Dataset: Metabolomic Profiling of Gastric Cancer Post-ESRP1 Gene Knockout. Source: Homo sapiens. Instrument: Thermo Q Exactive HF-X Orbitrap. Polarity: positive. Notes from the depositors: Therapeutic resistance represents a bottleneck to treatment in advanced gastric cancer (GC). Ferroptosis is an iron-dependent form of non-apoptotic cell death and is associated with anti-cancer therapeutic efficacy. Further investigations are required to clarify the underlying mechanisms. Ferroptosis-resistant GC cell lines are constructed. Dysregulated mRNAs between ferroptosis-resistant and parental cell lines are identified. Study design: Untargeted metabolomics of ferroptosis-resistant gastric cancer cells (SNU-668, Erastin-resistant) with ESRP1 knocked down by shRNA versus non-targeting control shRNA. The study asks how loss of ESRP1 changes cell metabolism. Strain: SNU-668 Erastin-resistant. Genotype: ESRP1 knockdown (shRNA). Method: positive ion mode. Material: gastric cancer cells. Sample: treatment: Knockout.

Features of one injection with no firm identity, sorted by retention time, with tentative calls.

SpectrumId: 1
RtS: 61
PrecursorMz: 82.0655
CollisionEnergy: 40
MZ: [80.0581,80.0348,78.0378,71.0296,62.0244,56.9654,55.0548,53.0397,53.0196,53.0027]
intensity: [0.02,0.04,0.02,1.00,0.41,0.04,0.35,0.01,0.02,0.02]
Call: Mass differences fit HCN to 55.0548. By mass alone: 55.0548 C4H7+.

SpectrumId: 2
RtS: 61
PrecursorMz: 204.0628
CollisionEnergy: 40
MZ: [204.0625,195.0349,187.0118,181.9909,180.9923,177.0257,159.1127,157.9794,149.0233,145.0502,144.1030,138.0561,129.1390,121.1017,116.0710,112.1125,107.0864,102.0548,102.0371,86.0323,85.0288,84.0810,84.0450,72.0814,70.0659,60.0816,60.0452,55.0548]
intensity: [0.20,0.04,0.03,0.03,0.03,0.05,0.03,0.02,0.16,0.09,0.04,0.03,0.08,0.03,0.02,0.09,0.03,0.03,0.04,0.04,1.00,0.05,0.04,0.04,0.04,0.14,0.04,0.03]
assignment: ["C9H11NNaO3+ (precursor)",null,null,null,null,null,null,null,"C8H5O3+ (loss of CH6NNa)",null,null,null,null,null,null,null,null,null,null,null,"C4H5O2+","C5H10N+","C4H6NO+",null,null,null,null,null]
Call: Likely Tyrosine, NC(Cc1ccc(O)cc1)C(=O)O (C9H11NO3, [M+Na]+). Class: Carboxylic acids and derivatives. This ion alone may not settle the call. Confidence 0.84.

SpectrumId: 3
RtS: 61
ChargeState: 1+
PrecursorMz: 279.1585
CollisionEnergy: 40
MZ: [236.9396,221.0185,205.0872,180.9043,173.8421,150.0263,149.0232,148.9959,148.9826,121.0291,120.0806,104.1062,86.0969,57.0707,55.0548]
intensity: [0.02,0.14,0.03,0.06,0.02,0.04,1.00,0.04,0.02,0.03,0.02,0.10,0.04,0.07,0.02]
assignment: [null,null,null,null,null,null,"C8H5O3+",null,null,null,null,null,null,"C4H9+",null]
Call: Tentatively Dibutyl phthalate, CCCCOC(=O)c1ccccc1C(=O)OCCCC or a related isomer (C16H22O4, [M+H]+). Class: Benzene and substituted derivatives. Confidence 0.67.
Structure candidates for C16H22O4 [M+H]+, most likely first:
- Dibutyl phthalate, CCCCOC(=O)c1ccccc1C(=O)OCCCC, p=0.67
- Diisobutyl phthalate, CC(C)COC(=O)c1ccccc1C(=O)OCC(C)C, p=0.09
- something else, p=0.24

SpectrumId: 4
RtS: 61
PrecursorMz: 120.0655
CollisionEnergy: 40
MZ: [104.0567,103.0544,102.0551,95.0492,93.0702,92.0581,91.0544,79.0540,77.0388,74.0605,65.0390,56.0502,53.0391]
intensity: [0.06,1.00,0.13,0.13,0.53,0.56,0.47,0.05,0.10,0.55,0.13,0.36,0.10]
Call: Likely threonine, CC(O)C(N)C(=O)O (C4H9NO3, [M+H]+). Some main peaks are unassigned, so the spectrum may be mixed.

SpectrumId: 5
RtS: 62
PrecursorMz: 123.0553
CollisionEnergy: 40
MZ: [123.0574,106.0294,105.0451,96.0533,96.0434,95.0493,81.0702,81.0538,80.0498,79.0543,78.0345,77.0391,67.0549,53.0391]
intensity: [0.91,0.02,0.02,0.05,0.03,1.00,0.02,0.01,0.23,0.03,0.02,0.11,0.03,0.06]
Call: Tentative formulas, best first: C6H7N2O+ (73% of fragment height). If right, neutral C6H6N2O, [M+H]+. If C6H7N2O+: main product ions: 80.0498 C5H6N+, 53.0391 C4H5+. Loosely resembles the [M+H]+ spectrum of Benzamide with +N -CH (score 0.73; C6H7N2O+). The spectrum may be mixed.

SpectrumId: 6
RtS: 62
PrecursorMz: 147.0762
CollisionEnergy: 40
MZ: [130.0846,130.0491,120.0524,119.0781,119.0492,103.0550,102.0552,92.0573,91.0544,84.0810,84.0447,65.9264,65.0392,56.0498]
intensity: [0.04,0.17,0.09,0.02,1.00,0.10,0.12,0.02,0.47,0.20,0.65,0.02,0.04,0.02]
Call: Ion formula C5H11N2O3+; adduct and structure open. The spectrum may be mixed.

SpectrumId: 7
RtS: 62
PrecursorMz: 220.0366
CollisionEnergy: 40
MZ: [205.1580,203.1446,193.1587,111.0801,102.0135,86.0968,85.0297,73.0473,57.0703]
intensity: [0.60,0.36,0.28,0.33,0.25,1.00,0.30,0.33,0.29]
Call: Ion formula C9H11KNO3+; adduct and structure open. This ion alone may not settle the call. Some main peaks are unassigned, so the spectrum may be mixed.

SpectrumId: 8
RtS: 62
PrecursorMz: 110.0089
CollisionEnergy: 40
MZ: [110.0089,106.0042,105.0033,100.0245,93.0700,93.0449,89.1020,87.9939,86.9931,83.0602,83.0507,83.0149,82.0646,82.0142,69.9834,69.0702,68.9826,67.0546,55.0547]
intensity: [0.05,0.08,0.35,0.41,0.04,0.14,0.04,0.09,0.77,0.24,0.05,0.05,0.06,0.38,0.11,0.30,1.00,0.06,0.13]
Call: Likely magnesium adduct ion: MgC3H4NO2+. Confidence 0.88.
